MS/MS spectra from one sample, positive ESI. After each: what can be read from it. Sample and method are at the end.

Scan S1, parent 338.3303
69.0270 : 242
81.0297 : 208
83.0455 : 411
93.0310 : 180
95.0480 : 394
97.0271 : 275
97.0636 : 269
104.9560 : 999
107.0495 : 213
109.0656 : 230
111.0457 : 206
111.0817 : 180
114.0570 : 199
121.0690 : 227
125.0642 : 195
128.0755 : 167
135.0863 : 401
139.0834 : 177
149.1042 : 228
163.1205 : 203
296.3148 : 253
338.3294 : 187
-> By mass alone: 109.0656 C7H9O+, 107.0495 C7H7O+. No formula scored well. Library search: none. RT = 406 s

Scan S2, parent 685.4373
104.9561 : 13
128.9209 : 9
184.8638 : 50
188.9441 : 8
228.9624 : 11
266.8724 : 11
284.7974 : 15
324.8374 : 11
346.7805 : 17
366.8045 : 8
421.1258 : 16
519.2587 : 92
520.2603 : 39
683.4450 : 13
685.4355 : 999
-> Tentative composition C42H63NaO4P+. This ion alone may not settle the call. RT = 411 s

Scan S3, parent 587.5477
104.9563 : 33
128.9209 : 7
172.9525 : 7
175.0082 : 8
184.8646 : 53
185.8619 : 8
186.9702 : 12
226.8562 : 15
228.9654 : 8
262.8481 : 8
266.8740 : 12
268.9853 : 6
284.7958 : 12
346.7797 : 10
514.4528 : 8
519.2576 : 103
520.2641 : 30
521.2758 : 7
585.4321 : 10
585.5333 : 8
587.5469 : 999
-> Likely inorganic or metal-containing ion. A better scan would help confirm this. Estimated probability 0.78. RT = 422 s

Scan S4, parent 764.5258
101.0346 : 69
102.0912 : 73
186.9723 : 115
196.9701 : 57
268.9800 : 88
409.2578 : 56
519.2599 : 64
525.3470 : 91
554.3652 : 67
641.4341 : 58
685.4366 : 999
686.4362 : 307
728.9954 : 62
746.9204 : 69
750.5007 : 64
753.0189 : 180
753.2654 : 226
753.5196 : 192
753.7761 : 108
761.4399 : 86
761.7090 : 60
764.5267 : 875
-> By mass alone: 102.0912 C5H12NO+, 101.0346 C3H5N2O2+. No formula scored well. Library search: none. RT = 480 s

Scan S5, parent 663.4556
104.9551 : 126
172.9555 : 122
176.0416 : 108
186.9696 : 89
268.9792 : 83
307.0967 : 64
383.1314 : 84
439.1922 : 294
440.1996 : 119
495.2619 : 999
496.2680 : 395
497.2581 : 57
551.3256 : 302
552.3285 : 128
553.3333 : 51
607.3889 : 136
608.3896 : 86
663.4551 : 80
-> Tentative composition C42H64O4P+. This spectrum alone may not be enough to confirm it. RT = 510 s

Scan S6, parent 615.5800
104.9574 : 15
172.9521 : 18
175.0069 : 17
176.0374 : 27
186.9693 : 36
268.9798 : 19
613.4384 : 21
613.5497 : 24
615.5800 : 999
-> Likely inorganic or metal-containing ion. Estimated probability 0.65. RT = 529 s

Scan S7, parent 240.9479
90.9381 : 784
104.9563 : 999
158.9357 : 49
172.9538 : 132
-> Likely inorganic or metal-containing ion. Estimated probability 0.80. RT = 562 s

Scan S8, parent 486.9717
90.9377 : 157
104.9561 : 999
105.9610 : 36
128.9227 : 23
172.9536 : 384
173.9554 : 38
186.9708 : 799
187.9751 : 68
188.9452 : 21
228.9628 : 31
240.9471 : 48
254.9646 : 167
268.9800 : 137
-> Likely inorganic or metal-containing ion. Estimated probability 0.80. RT = 565 s

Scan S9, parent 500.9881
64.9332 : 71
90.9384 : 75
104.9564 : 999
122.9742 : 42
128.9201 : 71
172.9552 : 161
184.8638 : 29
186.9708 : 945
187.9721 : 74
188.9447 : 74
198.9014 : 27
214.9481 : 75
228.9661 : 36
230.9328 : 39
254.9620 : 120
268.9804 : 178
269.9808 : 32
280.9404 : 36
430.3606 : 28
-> Likely inorganic or metal-containing ion. Estimated probability 0.80. RT = 568 s

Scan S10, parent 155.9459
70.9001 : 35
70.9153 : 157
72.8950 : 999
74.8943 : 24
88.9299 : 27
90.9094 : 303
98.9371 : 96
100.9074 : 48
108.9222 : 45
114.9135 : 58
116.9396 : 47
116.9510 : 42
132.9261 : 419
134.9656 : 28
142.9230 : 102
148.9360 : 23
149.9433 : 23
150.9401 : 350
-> Likely inorganic or metal-containing ion. Estimated probability 0.80. RT = 572 s

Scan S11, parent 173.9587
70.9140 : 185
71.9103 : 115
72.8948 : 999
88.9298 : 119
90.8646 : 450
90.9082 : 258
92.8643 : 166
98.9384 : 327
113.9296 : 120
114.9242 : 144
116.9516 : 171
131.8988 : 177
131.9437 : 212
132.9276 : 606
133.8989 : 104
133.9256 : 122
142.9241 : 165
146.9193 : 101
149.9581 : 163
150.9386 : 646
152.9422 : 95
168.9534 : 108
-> Likely inorganic or metal-containing ion. Estimated probability 0.80. RT = 577 s

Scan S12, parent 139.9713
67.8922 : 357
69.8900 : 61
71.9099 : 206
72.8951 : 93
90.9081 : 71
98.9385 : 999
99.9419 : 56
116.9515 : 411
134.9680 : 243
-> Likely inorganic or metal-containing ion. Estimated probability 0.80. RT = 580 s

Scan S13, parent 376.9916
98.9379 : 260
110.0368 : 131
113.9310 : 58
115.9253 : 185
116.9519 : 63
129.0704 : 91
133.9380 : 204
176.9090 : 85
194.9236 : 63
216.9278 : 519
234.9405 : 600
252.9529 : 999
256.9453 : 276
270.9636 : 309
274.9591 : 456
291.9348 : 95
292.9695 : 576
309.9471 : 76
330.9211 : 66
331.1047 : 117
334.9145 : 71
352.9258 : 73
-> Likely inorganic or metal-containing ion. Estimated probability 0.80. RT = 581 s

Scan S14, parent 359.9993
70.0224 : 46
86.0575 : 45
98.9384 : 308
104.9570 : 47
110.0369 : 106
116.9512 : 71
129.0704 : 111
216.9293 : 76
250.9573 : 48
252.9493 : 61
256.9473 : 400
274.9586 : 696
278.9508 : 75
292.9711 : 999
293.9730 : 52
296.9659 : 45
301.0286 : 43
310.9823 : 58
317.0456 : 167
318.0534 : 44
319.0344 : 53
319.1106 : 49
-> Likely inorganic or metal-containing ion. Estimated probability 0.80. RT = 585 s

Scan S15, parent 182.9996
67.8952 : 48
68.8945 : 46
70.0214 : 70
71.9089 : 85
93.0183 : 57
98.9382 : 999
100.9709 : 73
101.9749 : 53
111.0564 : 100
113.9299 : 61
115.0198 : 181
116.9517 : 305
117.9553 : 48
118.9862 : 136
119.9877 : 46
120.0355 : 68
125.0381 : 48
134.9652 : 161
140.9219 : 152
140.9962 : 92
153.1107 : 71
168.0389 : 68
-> Likely inorganic or metal-containing ion. Estimated probability 0.80. RT = 593 s

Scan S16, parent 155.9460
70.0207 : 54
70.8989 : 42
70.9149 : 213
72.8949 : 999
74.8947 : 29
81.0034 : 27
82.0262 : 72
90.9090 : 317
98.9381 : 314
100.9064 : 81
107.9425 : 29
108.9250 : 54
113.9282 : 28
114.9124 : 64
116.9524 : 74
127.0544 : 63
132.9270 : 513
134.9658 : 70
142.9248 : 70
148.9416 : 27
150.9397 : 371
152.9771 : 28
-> Likely inorganic or metal-containing ion. Estimated probability 0.80. RT = 598 s

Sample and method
Species: Paenibacillus
MS platform: impact HD
Material: bacterial culture extract
Time: 96 h
Treatment: coffee extract
Medium: Nutrient Broth
Study: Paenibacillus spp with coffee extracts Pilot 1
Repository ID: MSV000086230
